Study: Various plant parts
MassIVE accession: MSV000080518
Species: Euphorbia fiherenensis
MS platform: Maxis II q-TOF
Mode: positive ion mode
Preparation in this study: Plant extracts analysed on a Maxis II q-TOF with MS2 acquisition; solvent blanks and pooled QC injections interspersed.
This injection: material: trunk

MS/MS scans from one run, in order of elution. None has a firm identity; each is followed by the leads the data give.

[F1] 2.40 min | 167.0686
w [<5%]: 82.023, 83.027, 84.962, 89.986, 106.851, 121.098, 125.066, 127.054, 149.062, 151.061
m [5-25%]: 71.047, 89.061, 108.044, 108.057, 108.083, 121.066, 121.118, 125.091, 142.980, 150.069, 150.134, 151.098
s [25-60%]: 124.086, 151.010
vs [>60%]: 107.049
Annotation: Tentatively 3-(2-hydroxyphenyl)propanoate, O=C(O)CCc1ccccc1O (C9H10O3, [M+H]+).

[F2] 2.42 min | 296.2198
w [<5%]: 108.053
m [5-25%]: 150.062, 168.071, 223.130 [C13H19O3+ loss of C4H11N], 296.220 [C17H30NO3+ (precursor)]
s [25-60%]: 107.050 [C7H7O+]
vs [>60%]: 149.059 [C9H9O2+], 167.069 [C9H11O3+]
Annotation: Tentative composition C17H30NO3+.

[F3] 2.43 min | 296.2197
w [<5%]: 150.063, 185.076, 224.132
m [5-25%]: 168.071, 223.131 [C13H19O3+ loss of C4H11N], 296.220 [C17H30NO3+ (precursor)]
s [25-60%]: 107.049 [C7H7O+]
vs [>60%]: 149.059 [C9H9O2+], 167.069 [C9H11O3+]
Annotation: Tentative composition C17H30NO3+.
